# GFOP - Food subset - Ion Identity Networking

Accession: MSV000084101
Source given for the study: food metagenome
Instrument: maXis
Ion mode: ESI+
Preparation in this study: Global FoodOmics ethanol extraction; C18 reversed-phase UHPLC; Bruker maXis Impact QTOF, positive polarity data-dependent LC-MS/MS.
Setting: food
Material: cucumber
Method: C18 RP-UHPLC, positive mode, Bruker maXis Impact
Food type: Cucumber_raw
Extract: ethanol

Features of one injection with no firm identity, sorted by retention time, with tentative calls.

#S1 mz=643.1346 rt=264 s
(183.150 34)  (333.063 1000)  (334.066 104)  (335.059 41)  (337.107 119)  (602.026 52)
Best ion formula, uncertain: C24H28N8NaO8S2+.

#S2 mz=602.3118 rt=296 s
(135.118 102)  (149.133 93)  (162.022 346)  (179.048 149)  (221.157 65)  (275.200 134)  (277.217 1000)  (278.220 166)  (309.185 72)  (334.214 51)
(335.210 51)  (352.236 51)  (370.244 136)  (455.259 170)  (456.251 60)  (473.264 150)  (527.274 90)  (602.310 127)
Best ion formula, uncertain: C28H48N3O9S+. The call may need more than this one scan.

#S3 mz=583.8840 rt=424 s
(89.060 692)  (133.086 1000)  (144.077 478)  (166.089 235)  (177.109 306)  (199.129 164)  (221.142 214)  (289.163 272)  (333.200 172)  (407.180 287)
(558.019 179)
Low-mass fragments fit 133.086 C6H13O3+, 89.060 C4H9O2+. Possible markers: 133.086 (polyethylene glycol unit), 89.060 (polyethylene glycol unit). No confident formula. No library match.

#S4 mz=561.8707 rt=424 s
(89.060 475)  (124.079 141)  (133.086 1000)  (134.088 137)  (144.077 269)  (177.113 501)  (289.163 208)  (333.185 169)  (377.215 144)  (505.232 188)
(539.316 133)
Low-mass fragments fit 133.086 C6H13O3+, 89.060 C4H9O2+. Possible markers: 133.086 (polyethylene glycol unit), 89.060 (polyethylene glycol unit). No confident formula. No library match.

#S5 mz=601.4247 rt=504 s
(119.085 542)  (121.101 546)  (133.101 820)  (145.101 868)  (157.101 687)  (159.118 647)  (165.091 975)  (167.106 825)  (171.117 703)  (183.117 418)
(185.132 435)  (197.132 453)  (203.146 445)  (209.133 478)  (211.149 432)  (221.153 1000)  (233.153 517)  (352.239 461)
Best ion formula, uncertain: C40H57O4+. This scan alone may not settle the call.

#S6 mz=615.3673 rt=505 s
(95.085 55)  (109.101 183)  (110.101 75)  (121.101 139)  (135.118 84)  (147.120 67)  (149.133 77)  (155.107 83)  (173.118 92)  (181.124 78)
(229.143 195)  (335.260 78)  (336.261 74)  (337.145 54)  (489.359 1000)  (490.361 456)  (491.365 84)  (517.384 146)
Low-mass fragments fit 173.118 C9H17O3+, 155.107 C9H15O2+, 149.133 C11H17+, 121.101 C9H13+, 109.101 C8H13+. No confident formula. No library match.

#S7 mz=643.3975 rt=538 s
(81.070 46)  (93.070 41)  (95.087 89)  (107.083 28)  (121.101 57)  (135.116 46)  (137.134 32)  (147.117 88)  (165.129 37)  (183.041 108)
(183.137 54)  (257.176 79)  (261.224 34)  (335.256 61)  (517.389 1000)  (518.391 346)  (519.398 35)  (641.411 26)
Low-mass fragments fit 147.117 C11H15+, 121.101 C9H13+. No confident formula. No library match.

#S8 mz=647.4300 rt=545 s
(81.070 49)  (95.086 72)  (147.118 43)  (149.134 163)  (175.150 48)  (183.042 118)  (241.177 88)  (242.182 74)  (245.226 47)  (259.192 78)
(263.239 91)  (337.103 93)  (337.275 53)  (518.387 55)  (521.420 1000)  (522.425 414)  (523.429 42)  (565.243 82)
Ion C34H64O9P+, likely [M+H]+ of C34H63O9P; structure open.
Chance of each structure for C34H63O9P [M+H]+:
CCCCCC=CCC=CCCCCCCCC(=O)OC(COC(=O)CCCCCCCCCCO)COP(=O)(O)OCC (in silico): 0.11
CCCCCC=CCC=CCCCCCCCC(=O)OCC(COP(=O)(O)OCC)OC(=O)CCCCCCCCCCO (in silico): 0.05
other: 0.84

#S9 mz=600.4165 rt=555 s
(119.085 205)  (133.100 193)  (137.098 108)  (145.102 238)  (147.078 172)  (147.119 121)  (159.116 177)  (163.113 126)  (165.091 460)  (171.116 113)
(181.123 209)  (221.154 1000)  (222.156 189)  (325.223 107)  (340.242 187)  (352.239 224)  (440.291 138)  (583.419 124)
Low-mass fragments fit 145.102 C11H13+, 133.100 C10H13+, 119.085 C9H11+. No confident formula. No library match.

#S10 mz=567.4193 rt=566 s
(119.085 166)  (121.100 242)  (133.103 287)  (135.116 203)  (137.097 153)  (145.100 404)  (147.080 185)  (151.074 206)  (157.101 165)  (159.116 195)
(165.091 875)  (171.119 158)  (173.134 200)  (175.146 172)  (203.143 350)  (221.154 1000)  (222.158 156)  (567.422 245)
Assigned ions: 221.154 C14H21O2+, 165.091 C10H13O2+. Ion C40H55O2+, likely [M+H]+ of C40H54O2; structure open. Likely class: Prenol lipids.
Chance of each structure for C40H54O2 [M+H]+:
Diatoxanthin, CC(C#CC1=C(C)CC(O)CC1(C)C)=CC=CC(C)=CC=CC=C(C)C=CC=C(C)C=CC1=C(C)CC(O)CC1(C)C: 0.07
CC(C#CC1=C(C)CCCC1(C)C)=CC=CC(C)=CC=CC=C(C)C=CC=C(C)C=CC12OC(CC1(C)C)CC2(C)O (in silico): 0.03
other: 0.90

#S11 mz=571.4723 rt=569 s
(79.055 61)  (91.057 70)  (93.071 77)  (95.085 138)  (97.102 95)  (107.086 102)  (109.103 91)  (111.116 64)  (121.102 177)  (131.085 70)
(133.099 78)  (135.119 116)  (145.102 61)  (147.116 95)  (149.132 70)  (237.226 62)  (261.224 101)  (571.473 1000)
Best ion formula, uncertain: C37H63O4+. This scan alone may not settle the call.

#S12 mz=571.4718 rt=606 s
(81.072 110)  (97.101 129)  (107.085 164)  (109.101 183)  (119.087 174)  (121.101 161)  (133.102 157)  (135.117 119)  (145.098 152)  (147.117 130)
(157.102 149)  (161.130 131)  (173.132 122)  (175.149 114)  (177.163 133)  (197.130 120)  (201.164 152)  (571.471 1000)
Main product ions: 133.102 C10H13+, 121.101 C9H13+, 109.101 C8H13+, 107.085 C8H11+. Best ion formula, uncertain: C37H63O4+.

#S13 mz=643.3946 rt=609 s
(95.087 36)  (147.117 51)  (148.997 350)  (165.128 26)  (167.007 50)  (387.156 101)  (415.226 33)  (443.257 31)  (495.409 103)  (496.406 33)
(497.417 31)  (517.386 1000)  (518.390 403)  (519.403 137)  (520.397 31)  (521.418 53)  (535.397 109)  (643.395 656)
Main product ions: 517.386 C30H54NaO5+, 148.997 C2H7NaO4P+. Best ion formula, uncertain: C32H61NaO9P+.

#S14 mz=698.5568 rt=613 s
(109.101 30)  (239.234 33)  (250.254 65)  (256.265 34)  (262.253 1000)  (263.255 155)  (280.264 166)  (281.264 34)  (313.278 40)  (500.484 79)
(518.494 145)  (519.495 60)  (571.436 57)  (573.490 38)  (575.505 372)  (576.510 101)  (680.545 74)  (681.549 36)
Losses from the precursor: C6H12O6 to 518.494. Main product ions: 575.505 C37H67O4+, 280.264 C18H34NO+, 262.253 C18H32N+. Tentatively the lipid HexCer 34:2;O2 (C40H75NO8, [M+H]+).

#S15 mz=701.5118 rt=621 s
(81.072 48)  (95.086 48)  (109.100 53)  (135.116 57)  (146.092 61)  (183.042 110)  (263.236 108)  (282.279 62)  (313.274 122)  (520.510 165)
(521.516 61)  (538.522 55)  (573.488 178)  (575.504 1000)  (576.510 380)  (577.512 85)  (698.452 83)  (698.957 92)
Main product ions: 575.504 C37H67O4+, 573.488 C37H65O4+, 313.274 C19H37O3+. Tentatively 1-palmitoyl-2-linoleoyl-glycero-3-phosphoethanol, CCCCCC=CCC=CCCCCCCCC(=O)OC(COC(=O)CCCCCCCCCCCCCCC)COP(=O)(O)OCC or a related isomer (C39H73O8P, [M+H]+). Likely class: Glycerophospholipids.
Chance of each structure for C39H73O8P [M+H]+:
1-palmitoyl-2-linoleoyl-glycero-3-phosphoethanol, CCCCCC=CCC=CCCCCCCCC(=O)OC(COC(=O)CCCCCCCCCCCCCCC)COP(=O)(O)OCC: 0.53
CCCCCC=CCC=CCCCCCCCC(=O)OCC(COP(=O)(O)OCC)OC(=O)CCCCCCCCCCCCCCC: 0.13
CCCCCC=CCC=CCCCCCCCC(=O)OC(COC(=O)C(C)CCCCCCCCCCCCC)COP(=O)(O)OCC: 0.03
other: 0.31
